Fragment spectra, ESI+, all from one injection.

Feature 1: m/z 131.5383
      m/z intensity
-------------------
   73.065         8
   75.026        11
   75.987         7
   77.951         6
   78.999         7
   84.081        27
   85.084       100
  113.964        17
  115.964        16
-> Not annotated. Observed at 12.4 min.

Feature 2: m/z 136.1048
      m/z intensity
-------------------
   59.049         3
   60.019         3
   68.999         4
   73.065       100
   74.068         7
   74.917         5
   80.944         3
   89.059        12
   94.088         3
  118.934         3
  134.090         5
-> Likely 2-(2-Ethoxyethoxy)ethanol, CCOCCOCCO (C6H14O3, [M+H]+). Likely class: Organooxygen compounds. What was isolated is the M+1 isotope of that ion. Estimated probability 0.76. Observed at 12.4 min.

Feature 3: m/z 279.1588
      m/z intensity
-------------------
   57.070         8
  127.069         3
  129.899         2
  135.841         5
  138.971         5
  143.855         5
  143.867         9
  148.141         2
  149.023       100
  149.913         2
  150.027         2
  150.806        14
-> C16H23O4+; most likely C16H22O4 as [M+H]+. No structure assigned. Likely class: Benzene and substituted derivatives. Estimated probability 0.83. Observed at 12.5 min.
Possible structures for C16H22O4 [M+H]+ (probability): Dibutyl phthalate, CCCCOC(=O)c1ccccc1C(=O)OCCCC, p=0.44 | Diisobutyl phthalate, CC(C)COC(=O)c1ccccc1C(=O)OCC(C)C, p=0.10 | Octyl hydrogen phthalate, CCCCCCCCOC(=O)c1ccccc1C(=O)O, p=0.05 | Butyl isobutyl phthalate, CCCCOC(=O)c1ccccc1C(=O)OCC(C)C, p=0.04 | not listed, p=0.37
Assigned peaks: 149.023: C8H5O3+ (C8H18O lost) | 57.070: C4H9+

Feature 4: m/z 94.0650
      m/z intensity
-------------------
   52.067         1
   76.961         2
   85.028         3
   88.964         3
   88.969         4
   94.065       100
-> Tentative composition C6H8N+. Observed at 12.8 min.

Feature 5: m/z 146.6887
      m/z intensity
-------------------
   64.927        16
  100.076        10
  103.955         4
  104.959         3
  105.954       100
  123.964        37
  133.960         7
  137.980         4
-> Likely inorganic or metal-containing ion. Estimated probability 0.80. Observed at 12.9 min.

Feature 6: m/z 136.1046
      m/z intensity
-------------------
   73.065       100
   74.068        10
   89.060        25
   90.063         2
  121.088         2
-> Likely 2-(2-Ethoxyethoxy)ethanol, CCOCCOCCO (C6H14O3, [M+H]+). Likely class: Organooxygen compounds. What was isolated is the M+1 isotope of that ion. Estimated probability 0.76. Observed at 13.0 min.

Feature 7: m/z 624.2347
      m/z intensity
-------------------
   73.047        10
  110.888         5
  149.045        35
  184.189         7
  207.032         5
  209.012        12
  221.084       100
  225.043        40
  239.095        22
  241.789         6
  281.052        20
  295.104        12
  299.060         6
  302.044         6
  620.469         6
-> Likely siloxane background ion. Estimated probability 0.95. Observed at 13.0 min.

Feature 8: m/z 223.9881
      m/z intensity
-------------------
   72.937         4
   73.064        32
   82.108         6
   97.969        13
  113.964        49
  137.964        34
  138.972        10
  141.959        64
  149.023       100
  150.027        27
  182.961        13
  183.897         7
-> Likely inorganic or metal-containing ion. Estimated probability 0.80. Observed at 13.0 min.

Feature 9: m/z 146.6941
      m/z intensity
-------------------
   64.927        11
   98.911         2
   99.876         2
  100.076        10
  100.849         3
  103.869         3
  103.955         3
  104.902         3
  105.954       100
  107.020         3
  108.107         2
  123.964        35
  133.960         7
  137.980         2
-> Likely inorganic or metal-containing ion. Estimated probability 0.80. Observed at 13.0 min.

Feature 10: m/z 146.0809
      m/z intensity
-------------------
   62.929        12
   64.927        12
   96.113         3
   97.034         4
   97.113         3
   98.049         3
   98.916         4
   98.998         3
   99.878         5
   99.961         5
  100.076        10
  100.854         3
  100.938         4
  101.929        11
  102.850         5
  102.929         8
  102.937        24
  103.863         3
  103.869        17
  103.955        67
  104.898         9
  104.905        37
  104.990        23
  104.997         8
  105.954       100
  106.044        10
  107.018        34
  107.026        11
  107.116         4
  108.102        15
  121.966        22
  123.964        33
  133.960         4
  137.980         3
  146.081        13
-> C6H12NO3+; most likely C6H11NO3 as [M+H]+. No structure assigned. Much of the strong signal is not assigned to this ion. Observed at 13.1 min.

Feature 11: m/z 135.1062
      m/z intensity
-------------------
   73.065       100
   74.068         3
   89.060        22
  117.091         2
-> No confident match or formula. Observed at 13.1 min.

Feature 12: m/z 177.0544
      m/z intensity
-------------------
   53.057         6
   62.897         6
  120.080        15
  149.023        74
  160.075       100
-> Precursor loses C2H4 to 149.023. Observed at 13.4 min.

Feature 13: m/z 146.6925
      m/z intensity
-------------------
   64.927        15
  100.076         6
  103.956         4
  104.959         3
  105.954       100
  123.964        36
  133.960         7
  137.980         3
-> Likely inorganic or metal-containing ion. Estimated probability 0.80. Observed at 13.5 min.

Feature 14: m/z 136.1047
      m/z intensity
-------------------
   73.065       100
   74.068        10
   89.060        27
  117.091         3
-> Likely 2-(2-Ethoxyethoxy)ethanol, CCOCCOCCO (C6H14O3, [M+H]+). Likely class: Organooxygen compounds. What was isolated is the M+1 isotope of that ion. Estimated probability 0.76. Observed at 13.6 min.

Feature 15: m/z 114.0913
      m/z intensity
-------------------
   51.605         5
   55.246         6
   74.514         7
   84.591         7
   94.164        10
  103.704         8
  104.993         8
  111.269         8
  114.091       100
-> Ion formula C6H12NO+; adduct and structure open. A better scan would help confirm this. Observed at 13.6 min.

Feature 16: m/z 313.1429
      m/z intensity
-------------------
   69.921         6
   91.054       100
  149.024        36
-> [M+H]+ of C19H20O4; a weak lead is Benzyl butyl phthalate, CCCCOC(=O)c1ccccc1C(=O)OCc1ccccc1 or something close to it. Likely class: Benzene and substituted derivatives. Estimated probability 0.60. Observed at 13.7 min.
Possible structures for C19H20O4 [M+H]+ (probability): Benzyl butyl phthalate, CCCCOC(=O)c1ccccc1C(=O)OCc1ccccc1, p=0.60 | not listed, p=0.40
Assigned peaks: 149.024: C8H5O3+ (C11H16O lost) | 91.054: C7H7+

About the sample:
Organisms in the study include: Aspergillaceae sp., Meruliaceae sp.
Mass spectrometer: Q Exactive Plus
Preparation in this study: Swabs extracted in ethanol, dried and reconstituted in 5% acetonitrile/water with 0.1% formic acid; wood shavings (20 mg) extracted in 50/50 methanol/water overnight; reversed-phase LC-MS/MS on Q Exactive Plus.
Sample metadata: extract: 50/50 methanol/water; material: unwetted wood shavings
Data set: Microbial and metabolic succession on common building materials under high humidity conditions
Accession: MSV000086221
